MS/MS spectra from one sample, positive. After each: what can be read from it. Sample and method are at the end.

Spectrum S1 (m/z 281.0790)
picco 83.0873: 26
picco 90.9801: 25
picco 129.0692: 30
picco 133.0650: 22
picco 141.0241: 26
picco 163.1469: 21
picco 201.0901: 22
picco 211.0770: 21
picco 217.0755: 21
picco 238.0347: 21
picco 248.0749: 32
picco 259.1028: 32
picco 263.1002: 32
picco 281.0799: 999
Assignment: Ion formula probably C15H14NaO4+. A better scan would help confirm this. RT = 302 s

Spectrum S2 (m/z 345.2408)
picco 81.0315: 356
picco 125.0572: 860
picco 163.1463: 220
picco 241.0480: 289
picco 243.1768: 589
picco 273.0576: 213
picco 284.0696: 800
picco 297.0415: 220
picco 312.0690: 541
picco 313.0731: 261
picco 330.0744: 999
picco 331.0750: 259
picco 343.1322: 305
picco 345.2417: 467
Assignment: Ion formula probably C20H34NaO3+. A better scan would help confirm this. RT = 301 s

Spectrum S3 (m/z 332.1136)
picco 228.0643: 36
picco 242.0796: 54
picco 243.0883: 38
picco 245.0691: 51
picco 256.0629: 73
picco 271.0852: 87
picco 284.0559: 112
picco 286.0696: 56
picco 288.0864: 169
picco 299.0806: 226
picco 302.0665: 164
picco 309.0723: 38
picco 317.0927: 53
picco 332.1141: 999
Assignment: Composition C17H18NO6+; not identified further. A better scan would help confirm this. RT = 326 s

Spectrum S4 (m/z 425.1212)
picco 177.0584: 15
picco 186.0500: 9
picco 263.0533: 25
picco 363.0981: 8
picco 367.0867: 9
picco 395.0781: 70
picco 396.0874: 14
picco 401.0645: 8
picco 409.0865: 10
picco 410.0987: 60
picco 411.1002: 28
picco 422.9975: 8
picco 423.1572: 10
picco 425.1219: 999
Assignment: C21H22NaO8+; most likely C21H22O8 as [M+Na]+. No structure assigned. RT = 306 s

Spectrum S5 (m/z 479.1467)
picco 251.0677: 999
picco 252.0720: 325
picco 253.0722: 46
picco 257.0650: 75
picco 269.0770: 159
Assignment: Composition C28H24NaO6+; not identified further. A better scan would help confirm this. (p = 0.97). RT = 308 s.
Annotated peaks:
251.0677 = C14H12NaO3+

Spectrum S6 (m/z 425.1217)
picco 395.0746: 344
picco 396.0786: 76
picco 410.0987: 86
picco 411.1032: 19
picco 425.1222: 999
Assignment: [M+Na]+ of C21H22O8, probably Nobiletin, COc1ccc(-c2cc(=O)c3c(OC)c(OC)c(OC)c(OC)c3o2)cc1OC. (p = 0.72). RT = 313 s.
Annotated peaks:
425.1222 = precursor
410.0987 = C20H19NaO8+•
395.0746 = C19H16NaO8+
Possible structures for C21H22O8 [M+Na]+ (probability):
0.72 Nobiletin, COc1ccc(-c2cc(=O)c3c(OC)c(OC)c(OC)c(OC)c3o2)cc1OC
0.28 other

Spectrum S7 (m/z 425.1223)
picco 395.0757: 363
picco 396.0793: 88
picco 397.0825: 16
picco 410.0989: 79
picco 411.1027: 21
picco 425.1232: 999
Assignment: Composition C21H22NaO8+; not identified further. A better scan would help confirm this. RT = 312 s

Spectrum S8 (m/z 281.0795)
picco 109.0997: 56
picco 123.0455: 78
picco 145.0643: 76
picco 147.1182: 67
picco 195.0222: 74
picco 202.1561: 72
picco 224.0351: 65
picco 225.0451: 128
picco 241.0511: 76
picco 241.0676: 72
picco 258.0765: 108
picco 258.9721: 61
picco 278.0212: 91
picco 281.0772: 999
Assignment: Ion formula probably C15H14NaO4+. A better scan would help confirm this. RT = 304 s

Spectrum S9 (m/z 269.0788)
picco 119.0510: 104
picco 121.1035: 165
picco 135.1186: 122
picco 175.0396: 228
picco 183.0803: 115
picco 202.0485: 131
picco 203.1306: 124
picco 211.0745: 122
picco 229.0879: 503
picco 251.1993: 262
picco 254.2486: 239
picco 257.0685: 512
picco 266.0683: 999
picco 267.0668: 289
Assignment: Ion formula probably C14H14NaO4+. Much of the strong signal is not assigned to this ion. RT = 324 s

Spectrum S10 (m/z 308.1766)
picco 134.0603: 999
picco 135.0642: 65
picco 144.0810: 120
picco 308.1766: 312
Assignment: [M+H]+ of C19H21N3O, probably Evodiamide, CNc1ccccc1C(=O)N(C)CCc1c[nH]c2ccccc12. (p = 0.74). RT = 311 s.
Annotated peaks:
308.1766 = precursor
144.0810 = C10H10N+ (*CCc1c[nH]c2ccccc12)
134.0603 = C8H8NO+ (*C(=O)c1ccccc1NC)
Possible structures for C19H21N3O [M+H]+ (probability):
0.74 Evodiamide, CNc1ccccc1C(=O)N(C)CCc1c[nH]c2ccccc12
0.26 other

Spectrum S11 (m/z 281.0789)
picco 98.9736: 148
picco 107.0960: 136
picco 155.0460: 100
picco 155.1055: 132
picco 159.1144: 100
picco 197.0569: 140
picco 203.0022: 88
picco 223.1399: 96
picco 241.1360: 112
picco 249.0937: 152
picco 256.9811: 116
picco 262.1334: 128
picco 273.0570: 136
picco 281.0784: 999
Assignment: Ion formula probably C15H14NaO4+. A better scan would help confirm this. RT = 307 s

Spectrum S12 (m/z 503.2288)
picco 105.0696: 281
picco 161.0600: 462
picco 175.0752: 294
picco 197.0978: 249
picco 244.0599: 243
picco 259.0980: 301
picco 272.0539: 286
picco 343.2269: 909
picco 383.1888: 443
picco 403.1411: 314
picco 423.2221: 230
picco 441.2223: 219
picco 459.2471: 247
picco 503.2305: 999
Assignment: Ion formula probably C27H35O9+. A better scan would help confirm this. RT = 312 s

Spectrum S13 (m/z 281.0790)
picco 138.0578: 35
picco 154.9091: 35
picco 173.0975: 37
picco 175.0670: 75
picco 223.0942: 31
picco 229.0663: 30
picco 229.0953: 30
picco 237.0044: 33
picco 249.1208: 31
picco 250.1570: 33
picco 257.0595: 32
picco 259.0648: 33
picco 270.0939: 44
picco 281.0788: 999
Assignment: Ion formula probably C15H14NaO4+. A better scan would help confirm this. RT = 301 s

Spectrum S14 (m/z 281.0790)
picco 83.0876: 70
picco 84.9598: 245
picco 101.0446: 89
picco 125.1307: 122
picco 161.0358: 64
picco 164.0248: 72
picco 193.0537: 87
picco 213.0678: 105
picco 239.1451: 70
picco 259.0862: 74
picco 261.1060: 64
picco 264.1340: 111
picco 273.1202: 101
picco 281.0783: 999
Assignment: Ion formula probably C15H14NaO4+. A better scan would help confirm this. RT = 310 s

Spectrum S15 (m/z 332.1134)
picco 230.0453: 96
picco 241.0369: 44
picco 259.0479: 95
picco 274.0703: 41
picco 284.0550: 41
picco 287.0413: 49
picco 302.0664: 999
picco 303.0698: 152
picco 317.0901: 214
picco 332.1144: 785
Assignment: Tentatively Citibrasine, COc1c(OC)c(OC)c2c(c1O)c(=O)c1cccc(O)c1n2C or a related isomer (C17H17NO6, [M+H]+). Class: Quinolines and derivatives. (p = 0.51). RT = 305 s.
Annotated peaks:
332.1144 = precursor
317.0901 = C16H15NO6+•
302.0664 = C15H12NO6+
284.0550 = C15H10NO5+
274.0703 = C14H12NO5+
230.0453 = C12H8NO4+
Possible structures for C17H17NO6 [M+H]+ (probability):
0.18 Citibrasine, COc1c(OC)c(OC)c2c(c1O)c(=O)c1cccc(O)c1n2C
0.82 other

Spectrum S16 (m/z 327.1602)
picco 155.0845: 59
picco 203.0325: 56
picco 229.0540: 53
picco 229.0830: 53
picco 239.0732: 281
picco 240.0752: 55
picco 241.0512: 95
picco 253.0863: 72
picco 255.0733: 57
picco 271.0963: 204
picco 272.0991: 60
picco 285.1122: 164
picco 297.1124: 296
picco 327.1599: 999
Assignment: Ion formula probably C20H23O4+. A better scan would help confirm this. RT = 302 s

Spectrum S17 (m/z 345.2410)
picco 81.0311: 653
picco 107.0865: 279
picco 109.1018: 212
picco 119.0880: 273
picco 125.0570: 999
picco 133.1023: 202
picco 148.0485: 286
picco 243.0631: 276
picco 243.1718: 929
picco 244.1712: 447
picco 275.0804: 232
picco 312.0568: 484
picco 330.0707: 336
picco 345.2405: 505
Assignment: Ion formula probably C20H34NaO3+. A better scan would help confirm this. RT = 310 s

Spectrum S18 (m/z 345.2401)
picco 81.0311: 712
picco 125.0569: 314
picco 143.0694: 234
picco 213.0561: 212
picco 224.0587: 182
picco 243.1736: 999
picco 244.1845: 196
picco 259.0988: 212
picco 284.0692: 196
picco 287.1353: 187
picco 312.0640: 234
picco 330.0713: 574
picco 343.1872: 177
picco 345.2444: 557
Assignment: Ion formula probably C20H34NaO3+. RT = 309 s

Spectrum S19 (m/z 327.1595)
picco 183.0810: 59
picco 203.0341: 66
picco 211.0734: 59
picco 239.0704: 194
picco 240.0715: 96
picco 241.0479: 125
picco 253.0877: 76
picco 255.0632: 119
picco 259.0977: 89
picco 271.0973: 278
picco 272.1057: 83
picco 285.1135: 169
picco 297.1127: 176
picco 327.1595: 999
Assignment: C20H23O4+; most likely C20H22O4 as [M+H]+. No structure assigned. RT = 310 s

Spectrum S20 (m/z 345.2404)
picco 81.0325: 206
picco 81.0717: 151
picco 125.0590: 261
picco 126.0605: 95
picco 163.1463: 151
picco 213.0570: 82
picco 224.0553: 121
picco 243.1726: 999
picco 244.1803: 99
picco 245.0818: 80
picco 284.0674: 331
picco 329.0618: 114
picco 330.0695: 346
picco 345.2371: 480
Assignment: Ion formula probably C20H34NaO3+. (p = 0.60). RT = 308 s.
Annotated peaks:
345.2371 = precursor
243.1726 = C15H24NaO+
125.0590 = C7H9O2+
81.0325 = C5H5O+

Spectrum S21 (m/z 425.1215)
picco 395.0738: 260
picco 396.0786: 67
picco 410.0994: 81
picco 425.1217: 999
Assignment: C21H22NaO8+; most likely C21H22O8 as [M+Na]+. No structure assigned. A better scan would help confirm this. (p = 0.78). RT = 314 s.
Annotated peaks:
425.1217 = precursor
395.0738 = C19H16NaO8+

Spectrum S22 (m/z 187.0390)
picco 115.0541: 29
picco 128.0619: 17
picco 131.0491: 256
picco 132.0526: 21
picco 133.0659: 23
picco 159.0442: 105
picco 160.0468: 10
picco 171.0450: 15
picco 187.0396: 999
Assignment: Tentatively angelicin, O=c1ccc2ccc3occc3c2o1 or a related isomer (C11H6O3, [M+H]+). A better scan would help confirm this. (p = 0.54). RT = 324 s.
Annotated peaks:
187.0396 = precursor
159.0442 = C10H7O2+
131.0491 = C9H7O+
115.0541 = C9H7+
Possible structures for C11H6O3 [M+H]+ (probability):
0.04 O=c1cc2ccoc3ccoc(c1)c23
0.04 angelicin, O=c1ccc2ccc3occc3c2o1
0.03 furo[2,3-g]chromen-6-one, O=c1ccc2cc3occc3cc2o1
0.03 Psoralen, O=c1ccc2cc3ccoc3cc2o1
0.03 Bakuchicin, O=c1ccc2c(ccc3ccoc32)o1
0.83 other

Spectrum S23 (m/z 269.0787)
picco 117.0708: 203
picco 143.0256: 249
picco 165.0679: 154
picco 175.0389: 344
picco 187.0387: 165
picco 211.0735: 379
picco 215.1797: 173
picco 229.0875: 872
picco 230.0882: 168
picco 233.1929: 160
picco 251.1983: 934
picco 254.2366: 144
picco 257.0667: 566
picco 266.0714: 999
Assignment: Ion formula probably C14H14NaO4+. A better scan would help confirm this. Much of the strong signal is not assigned to this ion. RT = 323 s

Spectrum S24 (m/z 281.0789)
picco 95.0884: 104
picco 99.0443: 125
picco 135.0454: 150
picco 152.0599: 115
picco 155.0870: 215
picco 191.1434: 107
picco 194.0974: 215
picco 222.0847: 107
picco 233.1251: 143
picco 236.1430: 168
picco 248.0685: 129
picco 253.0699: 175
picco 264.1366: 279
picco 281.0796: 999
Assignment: Ion formula probably C15H14NaO4+. A better scan would help confirm this. RT = 309 s

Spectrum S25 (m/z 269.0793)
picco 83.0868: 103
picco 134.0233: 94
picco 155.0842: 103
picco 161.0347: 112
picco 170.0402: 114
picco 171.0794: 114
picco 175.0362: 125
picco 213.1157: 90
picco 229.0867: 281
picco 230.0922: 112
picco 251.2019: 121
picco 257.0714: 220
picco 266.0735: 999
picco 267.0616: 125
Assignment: Ion formula probably C14H14NaO4+. A better scan would help confirm this. Much of the strong signal is not assigned to this ion. RT = 327 s

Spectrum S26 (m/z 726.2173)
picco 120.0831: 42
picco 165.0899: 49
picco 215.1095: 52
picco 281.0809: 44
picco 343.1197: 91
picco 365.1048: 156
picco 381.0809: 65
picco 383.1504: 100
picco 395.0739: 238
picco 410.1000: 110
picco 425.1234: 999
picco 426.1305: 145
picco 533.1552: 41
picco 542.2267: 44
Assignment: Ion formula probably C37H42Cl2N3O6S+. (p = 0.58). RT = 316 s.
Annotated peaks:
426.1305 = C24H25ClNO2S+
410.1000 = C16H24Cl2N2O6+•
215.1095 = C11H19O2S+

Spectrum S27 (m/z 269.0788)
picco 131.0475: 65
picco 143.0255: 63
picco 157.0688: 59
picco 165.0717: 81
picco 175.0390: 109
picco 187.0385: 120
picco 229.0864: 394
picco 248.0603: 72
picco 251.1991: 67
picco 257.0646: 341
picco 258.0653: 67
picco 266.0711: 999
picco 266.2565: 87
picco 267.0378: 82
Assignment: Ion formula probably C14H14NaO4+. A better scan would help confirm this. Much of the strong signal is not assigned to this ion. RT = 325 s

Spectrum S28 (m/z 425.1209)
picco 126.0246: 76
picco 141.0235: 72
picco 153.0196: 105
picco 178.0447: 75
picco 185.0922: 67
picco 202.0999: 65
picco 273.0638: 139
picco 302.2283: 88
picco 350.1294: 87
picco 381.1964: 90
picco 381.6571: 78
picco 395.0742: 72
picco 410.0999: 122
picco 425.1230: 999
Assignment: Ion formula probably C21H22NaO8+. A better scan would help confirm this. RT = 307 s

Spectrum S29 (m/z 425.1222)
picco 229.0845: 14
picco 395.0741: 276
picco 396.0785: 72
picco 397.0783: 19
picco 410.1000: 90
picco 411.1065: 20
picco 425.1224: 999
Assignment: C21H22NaO8+; most likely C21H22O8 as [M+Na]+. No structure assigned. A better scan would help confirm this. (p = 0.75). RT = 311 s.
Annotated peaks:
425.1224 = precursor
411.1065 = C20H20NaO8+
395.0741 = C19H16NaO8+
229.0845 = C12H14NaO3+

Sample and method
Organism or sample type: Citrus sinensis
MS platform: maXis 4G
Preparation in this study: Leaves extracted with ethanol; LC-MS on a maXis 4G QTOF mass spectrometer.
Material: leaf
Extract: ethanol
Method: maXis 4G LC-MS
Project: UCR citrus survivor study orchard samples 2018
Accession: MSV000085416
